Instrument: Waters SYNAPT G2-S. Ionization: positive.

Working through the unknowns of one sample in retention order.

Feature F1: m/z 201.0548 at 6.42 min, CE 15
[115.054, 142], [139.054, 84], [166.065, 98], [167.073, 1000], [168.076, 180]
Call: Tentative composition C12H9O3+. A better scan would help confirm this. Some main peaks are unassigned, so the spectrum may be mixed.

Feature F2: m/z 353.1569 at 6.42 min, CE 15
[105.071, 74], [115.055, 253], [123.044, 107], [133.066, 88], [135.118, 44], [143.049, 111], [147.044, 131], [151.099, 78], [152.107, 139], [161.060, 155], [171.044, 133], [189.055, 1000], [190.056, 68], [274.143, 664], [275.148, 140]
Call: By mass alone: 115.055 C9H7+, 105.071 C8H9+.

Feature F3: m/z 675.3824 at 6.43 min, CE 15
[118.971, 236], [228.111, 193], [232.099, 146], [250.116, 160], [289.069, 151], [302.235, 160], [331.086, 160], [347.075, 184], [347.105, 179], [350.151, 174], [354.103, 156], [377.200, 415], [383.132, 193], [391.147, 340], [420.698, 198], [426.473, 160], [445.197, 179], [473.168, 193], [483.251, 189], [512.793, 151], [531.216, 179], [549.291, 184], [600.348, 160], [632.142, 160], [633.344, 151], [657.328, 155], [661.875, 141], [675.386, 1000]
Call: C34H56N2NaO10+; most likely C34H56N2O10 as [M+Na]+. No structure assigned. This ion alone may not settle the call. Confidence 0.82.
Annotated peaks: 675.386 precursor | 600.348 C32H51NNaO8+ (loss of C2H5NO2) | 531.216 C26H36NaO10+ | 483.251 C25H36N2NaO6+ | 445.197 C21H30N2NaO7+ | 302.235 C16H32NO4+ | 232.099 C13H14NO3+

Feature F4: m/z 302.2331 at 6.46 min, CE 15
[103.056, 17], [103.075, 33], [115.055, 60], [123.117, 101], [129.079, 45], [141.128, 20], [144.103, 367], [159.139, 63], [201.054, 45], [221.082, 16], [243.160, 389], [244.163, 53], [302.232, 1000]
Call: Likely the lipid CAR 9:0 (C16H31NO4, [M+H]+). Confidence 0.78.
Annotated peaks: 302.232 precursor | 243.160 C13H23O4+ (loss of C3H9N) | 159.139 C9H19O2+ | 144.103 C7H14NO2+ | 141.128 C9H17O+ | 123.117 C9H15+ | 115.055 C9H7+ | 103.075 C5H11O2+

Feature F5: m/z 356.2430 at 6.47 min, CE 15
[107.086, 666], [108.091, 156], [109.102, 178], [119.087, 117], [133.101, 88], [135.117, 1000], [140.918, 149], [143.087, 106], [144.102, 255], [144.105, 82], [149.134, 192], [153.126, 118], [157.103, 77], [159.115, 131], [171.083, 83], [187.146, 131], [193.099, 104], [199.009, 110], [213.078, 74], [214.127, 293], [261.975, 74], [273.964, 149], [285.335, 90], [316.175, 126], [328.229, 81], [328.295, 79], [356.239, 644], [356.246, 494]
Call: Tentative composition C19H34NO5+. A better scan would help confirm this. Confidence 0.80.
Annotated peaks: 356.246 precursor | 149.134 C11H17+ | 144.102 C7H14NO2+ | 135.117 C10H15+ | 133.101 C10H13+ | 109.102 C8H13+ | 107.086 C8H11+

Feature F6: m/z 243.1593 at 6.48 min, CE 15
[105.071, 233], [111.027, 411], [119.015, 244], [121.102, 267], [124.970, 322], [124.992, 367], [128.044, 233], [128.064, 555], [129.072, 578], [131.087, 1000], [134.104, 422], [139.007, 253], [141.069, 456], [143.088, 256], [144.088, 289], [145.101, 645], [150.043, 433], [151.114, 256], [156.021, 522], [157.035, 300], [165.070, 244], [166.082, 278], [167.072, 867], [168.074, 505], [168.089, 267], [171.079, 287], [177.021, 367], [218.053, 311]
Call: By mass alone: 121.102 C9H13+.

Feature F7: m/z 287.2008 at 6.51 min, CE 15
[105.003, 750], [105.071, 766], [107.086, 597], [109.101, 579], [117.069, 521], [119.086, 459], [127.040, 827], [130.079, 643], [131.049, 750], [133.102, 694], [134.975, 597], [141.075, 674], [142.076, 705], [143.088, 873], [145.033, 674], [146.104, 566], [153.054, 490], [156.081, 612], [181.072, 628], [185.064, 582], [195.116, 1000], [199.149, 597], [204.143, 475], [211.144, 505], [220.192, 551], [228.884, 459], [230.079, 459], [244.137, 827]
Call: Tentative composition C19H27O2+. Some main peaks are unassigned, so the spectrum may be mixed.

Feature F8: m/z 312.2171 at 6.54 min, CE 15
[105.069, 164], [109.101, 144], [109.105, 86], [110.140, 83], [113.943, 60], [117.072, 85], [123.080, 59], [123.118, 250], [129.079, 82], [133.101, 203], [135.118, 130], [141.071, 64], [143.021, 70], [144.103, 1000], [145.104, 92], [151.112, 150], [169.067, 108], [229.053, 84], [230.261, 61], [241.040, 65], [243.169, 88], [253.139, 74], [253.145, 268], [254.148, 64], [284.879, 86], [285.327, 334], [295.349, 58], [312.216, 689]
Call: Tentative composition C17H30NO4+. Class: Fatty Acyls. Confidence 0.81.
Annotated peaks: 312.216 precursor | 253.145 C14H21O4+ (loss of C3H9N) | 151.112 C10H15O+ | 144.103 C7H14NO2+ | 141.071 C11H9+ | 135.118 C10H15+ | 133.101 C10H13+ | 123.118 C9H15+ | 123.080 C8H11O+ | 109.101 C8H13+ | 105.069 C8H9+

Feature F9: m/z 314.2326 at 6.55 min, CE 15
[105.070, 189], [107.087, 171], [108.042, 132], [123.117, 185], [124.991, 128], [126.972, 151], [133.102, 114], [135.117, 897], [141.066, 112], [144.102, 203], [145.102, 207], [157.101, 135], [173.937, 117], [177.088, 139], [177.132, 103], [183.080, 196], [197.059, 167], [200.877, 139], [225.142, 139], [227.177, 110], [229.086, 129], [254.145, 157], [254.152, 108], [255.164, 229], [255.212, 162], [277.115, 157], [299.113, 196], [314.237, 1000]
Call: Composition C17H32NO4+; not identified further. A better scan would help confirm this.

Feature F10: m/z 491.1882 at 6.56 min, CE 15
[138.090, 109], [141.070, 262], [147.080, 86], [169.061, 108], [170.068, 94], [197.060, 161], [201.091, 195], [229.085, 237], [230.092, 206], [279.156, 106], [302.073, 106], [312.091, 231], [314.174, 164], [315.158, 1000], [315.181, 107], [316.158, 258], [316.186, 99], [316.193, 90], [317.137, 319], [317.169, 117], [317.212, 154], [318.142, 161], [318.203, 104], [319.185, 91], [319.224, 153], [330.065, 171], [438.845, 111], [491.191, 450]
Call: Tentative composition C23H32NaO10+. A better scan would help confirm this. Confidence 0.83.
Annotated peaks: 491.191 precursor | 315.181 C16H27O6+ | 315.158 C17H24NaO4+ | 279.156 C14H24NaO4+ | 201.091 C13H13O2+ | 197.060 C13H9O2+ | 147.080 C10H11O+ | 141.070 C11H9+

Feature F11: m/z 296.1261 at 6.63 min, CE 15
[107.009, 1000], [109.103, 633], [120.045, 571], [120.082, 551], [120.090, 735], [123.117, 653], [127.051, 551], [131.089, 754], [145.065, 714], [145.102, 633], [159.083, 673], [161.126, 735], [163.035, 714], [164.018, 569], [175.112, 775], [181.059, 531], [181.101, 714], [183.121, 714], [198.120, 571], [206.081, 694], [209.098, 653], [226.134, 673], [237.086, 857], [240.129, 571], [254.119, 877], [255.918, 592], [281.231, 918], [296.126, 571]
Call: Composition C16H19NNaO3+; not identified further. This ion alone may not settle the call. Some main peaks are unassigned, so the spectrum may be mixed.

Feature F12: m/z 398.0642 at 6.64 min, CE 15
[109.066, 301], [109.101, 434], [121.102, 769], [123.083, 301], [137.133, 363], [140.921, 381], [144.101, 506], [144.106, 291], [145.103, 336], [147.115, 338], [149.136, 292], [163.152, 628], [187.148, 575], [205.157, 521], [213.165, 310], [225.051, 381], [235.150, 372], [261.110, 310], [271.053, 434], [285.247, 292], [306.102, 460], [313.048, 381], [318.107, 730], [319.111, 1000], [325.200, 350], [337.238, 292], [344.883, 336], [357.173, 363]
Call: Precursor loses SO3 to 318.107. By mass alone: 137.133 C10H17+, 121.102 C9H13+, 109.101 C8H13+, 109.066 C7H9O+.

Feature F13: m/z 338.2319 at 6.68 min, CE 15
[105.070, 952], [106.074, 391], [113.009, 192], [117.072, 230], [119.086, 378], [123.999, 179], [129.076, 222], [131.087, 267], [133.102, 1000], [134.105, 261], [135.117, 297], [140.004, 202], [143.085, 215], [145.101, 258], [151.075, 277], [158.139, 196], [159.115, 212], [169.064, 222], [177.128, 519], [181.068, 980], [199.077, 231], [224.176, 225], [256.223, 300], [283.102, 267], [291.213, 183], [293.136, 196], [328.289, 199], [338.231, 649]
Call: Tentative composition C19H32NO4+. Some main peaks are unassigned, so the spectrum may be mixed.

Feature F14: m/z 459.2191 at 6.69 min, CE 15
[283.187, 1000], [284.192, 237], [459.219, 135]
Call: Tentative composition C20H36NaO10+. Confidence 0.51.
Annotated peaks: 459.219 precursor | 283.187 C14H28NaO4+

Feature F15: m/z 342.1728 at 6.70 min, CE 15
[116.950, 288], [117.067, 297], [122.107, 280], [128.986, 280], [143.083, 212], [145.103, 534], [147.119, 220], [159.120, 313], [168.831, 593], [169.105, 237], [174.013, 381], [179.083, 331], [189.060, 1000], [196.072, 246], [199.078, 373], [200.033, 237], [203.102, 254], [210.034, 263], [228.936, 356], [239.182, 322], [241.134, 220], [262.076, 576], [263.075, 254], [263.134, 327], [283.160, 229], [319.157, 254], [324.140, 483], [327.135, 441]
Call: Tentative composition C17H28NO4S+. A better scan would help confirm this. Some main peaks are unassigned, so the spectrum may be mixed.

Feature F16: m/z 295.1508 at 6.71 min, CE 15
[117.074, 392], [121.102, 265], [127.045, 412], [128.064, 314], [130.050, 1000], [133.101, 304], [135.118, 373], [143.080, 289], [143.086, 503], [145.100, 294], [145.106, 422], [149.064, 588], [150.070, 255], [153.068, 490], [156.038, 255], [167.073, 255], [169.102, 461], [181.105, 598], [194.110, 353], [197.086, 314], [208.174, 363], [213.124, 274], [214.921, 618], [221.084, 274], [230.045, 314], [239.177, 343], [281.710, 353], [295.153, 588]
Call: By mass alone: 169.102 C13H13+, 143.086 C11H11+, 135.118 C10H15+, 130.050 C5H8NO3+, 121.102 C9H13+.

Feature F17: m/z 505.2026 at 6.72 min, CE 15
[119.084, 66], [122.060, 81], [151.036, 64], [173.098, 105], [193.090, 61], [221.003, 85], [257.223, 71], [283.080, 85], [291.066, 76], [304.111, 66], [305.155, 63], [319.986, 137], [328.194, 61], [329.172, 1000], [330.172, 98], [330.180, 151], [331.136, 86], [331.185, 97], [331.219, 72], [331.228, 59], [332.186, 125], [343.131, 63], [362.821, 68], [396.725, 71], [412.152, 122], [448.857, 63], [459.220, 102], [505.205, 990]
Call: C24H34NaO10+; most likely C24H34O10 as [M+Na]+. No structure assigned. A better scan would help confirm this. Confidence 0.89.
Annotated peaks: 505.205 precursor | 331.228 C21H31O3+ | 329.172 C18H26NaO4+ | 151.036 C6H8NaO3+

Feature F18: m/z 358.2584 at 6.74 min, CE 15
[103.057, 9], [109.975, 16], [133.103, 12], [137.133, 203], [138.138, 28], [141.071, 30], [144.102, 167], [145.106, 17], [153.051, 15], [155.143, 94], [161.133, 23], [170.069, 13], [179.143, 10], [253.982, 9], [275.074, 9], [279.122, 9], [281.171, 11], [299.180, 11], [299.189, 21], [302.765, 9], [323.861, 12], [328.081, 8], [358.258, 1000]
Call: Candidate ion formulas, none certain: C19H36NO5+ 0.67. Top candidate: [M+H]+ of C19H35NO5. Under C19H36NO5+: main product ions: 179.143 C12H19O+, 161.133 C12H17+, 155.143 C10H19O+, 144.102 C7H14NO2+, 141.071 C11H9+, 137.133 C10H17+.

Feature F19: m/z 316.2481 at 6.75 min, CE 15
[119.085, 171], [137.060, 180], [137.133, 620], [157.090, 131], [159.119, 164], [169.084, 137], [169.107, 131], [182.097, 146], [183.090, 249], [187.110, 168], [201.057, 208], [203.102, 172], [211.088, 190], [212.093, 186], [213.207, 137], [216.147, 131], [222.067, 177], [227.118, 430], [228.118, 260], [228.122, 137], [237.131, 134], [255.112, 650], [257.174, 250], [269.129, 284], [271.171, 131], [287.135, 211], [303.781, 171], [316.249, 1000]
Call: Tentative composition C17H34NO4+. A better scan would help confirm this. Some main peaks are unassigned, so the spectrum may be mixed.
